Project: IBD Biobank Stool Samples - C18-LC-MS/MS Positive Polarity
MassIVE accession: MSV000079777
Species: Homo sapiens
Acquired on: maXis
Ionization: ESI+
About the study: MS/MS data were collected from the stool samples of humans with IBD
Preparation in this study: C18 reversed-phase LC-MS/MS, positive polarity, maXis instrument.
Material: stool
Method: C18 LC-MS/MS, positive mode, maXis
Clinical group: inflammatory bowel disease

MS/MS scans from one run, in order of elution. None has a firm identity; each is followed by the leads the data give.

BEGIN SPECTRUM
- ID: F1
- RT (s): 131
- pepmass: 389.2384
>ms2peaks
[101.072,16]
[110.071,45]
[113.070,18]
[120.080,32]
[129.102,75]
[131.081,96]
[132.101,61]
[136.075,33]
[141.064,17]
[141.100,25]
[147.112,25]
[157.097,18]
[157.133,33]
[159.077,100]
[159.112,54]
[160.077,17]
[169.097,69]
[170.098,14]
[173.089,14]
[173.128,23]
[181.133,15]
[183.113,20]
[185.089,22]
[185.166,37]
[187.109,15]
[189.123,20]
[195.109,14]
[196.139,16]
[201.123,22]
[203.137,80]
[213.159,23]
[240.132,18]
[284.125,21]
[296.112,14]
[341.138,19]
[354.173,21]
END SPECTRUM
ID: Likely formula C17H32N4O6 ([M+H]+, ion C17H33N4O6+). A better scan would help confirm this.
Peak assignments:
284.125: C14H20O6+•
213.159: C11H21N2O2+ loss of C6H12N2O4
201.123: C9H17N2O3+ loss of C8H16N2O3
189.123: C8H17N2O3+
183.113: C9H15N2O2+
181.133: C10H17N2O+
173.128: C8H17N2O2+
169.097: C8H13N2O2+
159.112: C7H15N2O2+
157.133: C8H17N2O+
157.097: C7H13N2O2+
147.112: C6H15N2O2+
136.075: C8H10NO+
132.101: C6H14NO2+
131.081: C5H11N2O2+
129.102: C6H13N2O+
120.080: C8H10N+
113.070: C5H9N2O+
110.071: C5H8N3+

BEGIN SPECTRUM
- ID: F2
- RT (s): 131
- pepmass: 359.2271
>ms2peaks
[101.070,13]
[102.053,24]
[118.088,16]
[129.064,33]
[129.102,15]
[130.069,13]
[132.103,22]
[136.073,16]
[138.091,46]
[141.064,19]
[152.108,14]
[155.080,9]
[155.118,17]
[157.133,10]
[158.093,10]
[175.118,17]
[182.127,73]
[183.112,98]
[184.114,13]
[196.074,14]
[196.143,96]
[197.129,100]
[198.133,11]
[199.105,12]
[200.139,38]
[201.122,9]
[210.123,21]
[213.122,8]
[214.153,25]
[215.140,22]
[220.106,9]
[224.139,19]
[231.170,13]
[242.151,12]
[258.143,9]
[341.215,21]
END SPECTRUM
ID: Likely formula C16H30N4O5 ([M+H]+, ion C16H31N4O5+). A better scan would help confirm this.
Peak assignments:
258.143: C11H20N3O4+ loss of C5H11NO
231.170: C11H23N2O3+ loss of C5H8N2O2
224.139: C11H18N3O2+ loss of C5H13NO3
213.122: C10H17N2O3+ loss of C6H14N2O2
210.123: C10H16N3O2+ loss of C6H15NO3
201.122: C9H17N2O3+ loss of C7H14N2O2
200.139: C9H18N3O2+ loss of C7H13NO3
197.129: C10H17N2O2+ loss of C6H14N2O3
196.143: C10H18N3O+ loss of C6H13NO4
196.074: C13H10NO+ loss of C3H21N3O4
183.112: C9H15N2O2+ loss of C7H16N2O3
175.118: C6H15N4O2+ loss of C10H16O3
157.133: C8H17N2O+
155.118: C8H15N2O+
155.080: C7H11N2O2+
138.091: C8H12NO+
129.102: C6H13N2O+
101.070: C4H9N2O+
Chance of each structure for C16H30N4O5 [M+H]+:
0.13 Ile-Gln-Val, CCC(C)C(N)C(=O)NC(CCC(N)=O)C(=O)NC(C(=O)O)C(C)C
0.07 Leu-Gln-Val, CC(C)CC(N)C(=O)NC(CCC(N)=O)C(=O)NC(C(=O)O)C(C)C
0.80 other

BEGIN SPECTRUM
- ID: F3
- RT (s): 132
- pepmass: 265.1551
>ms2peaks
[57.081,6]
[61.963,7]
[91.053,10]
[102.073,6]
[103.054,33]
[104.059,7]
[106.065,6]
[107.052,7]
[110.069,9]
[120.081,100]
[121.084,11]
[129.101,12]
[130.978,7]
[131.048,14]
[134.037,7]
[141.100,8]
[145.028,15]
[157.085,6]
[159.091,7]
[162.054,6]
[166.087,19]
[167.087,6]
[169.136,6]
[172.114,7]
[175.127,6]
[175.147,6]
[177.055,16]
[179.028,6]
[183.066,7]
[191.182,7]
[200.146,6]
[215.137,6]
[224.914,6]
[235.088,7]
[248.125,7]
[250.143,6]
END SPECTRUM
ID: Ion formula probably C14H21N2O3+. Likely class: Carboxylic acids and derivatives.
Peak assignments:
177.055: C10H9O3+ loss of C4H12N2
175.147: C13H19+ loss of CH2N2O3
159.091: C10H11N2+ loss of C4H10O3
145.028: C9H5O2+ loss of C5H16N2O
131.048: C9H7O+ loss of C5H14N2O2
129.101: C6H13N2O+ loss of C8H8O2
120.081: C8H10N+ loss of C6H11NO3
106.065: C7H8N+ loss of C7H13NO3
103.054: C8H7+ loss of C6H14N2O3
91.053: C7H7+ loss of C7H14N2O3

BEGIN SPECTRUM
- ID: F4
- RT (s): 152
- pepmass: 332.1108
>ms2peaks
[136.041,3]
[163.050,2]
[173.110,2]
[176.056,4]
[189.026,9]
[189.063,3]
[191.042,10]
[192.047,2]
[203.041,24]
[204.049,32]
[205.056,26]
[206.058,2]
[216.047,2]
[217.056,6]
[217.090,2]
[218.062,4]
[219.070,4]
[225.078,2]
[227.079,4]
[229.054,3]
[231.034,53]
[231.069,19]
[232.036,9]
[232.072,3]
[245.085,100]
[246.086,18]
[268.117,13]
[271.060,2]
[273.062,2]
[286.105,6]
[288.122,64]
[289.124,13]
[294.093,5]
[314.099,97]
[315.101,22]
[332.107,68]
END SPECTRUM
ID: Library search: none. Tentative formulas, best first: C18H19FNO2S+ (score 0.66, explains 84%). Top candidate: [M+H]+ of C18H18FNO2S. Assuming C18H19FNO2S+: peaks explained: 314.099 C18H17FNOS+, 294.093 C18H16NOS+, 288.122 C17H19FNS+, 286.105 C17H17FNS+, 218.062 C12H12NOS+, 204.049 C8H11FNO2S+. Losses from the precursor: H2O to 314.099.

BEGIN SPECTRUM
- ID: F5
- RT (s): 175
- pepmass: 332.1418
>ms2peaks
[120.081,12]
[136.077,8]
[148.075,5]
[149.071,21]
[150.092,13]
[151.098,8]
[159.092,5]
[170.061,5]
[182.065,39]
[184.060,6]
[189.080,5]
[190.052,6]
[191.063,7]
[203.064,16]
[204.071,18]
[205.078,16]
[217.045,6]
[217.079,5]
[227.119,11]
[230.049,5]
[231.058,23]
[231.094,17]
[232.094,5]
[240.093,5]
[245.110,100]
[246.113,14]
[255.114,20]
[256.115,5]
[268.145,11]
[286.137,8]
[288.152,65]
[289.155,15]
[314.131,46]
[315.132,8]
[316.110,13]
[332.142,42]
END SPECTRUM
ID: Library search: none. Tentative formulas, best first: C11H23N3NaO7+ (score 0.45, explains 73%). Losses from the precursor: H2O to 314.131, CO2 to 288.152. Small ions: 150.092 C9H12NO+.

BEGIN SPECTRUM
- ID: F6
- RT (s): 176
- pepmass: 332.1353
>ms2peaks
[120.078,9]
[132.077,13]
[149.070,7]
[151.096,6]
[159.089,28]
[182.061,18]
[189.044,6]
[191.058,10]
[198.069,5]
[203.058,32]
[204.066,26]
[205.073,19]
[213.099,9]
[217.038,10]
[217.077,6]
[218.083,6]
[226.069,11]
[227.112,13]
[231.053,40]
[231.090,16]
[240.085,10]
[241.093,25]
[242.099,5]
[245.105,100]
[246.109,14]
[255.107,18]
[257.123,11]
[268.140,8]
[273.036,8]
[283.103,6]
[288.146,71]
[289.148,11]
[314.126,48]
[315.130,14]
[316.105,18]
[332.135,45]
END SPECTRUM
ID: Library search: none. No formula scored well. Losses from the precursor: H2O to 314.126, CO2 to 288.146.

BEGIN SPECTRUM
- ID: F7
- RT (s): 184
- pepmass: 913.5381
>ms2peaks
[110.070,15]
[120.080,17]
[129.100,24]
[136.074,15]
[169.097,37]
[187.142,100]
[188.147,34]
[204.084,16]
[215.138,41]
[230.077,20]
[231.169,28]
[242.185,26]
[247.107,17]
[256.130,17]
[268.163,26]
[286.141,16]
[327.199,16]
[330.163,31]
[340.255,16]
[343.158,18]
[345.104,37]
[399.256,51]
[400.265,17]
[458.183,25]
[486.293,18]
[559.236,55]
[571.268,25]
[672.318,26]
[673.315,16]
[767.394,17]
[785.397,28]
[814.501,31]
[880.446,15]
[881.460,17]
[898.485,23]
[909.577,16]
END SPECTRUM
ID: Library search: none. No formula scored well. Small ions: 120.080 C8H10N+, 110.070 C5H8N3+.

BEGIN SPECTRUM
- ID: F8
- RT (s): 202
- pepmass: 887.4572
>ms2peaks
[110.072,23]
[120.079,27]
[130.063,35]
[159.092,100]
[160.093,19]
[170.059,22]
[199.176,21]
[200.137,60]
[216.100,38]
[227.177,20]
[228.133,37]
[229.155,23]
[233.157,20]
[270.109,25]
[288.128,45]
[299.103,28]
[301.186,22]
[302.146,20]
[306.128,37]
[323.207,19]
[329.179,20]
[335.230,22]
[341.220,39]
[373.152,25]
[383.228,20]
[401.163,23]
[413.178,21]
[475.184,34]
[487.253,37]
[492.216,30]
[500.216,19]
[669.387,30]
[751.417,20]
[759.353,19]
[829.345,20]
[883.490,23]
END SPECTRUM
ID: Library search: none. No formula scored well. Small ions: 159.092 C10H11N2+.
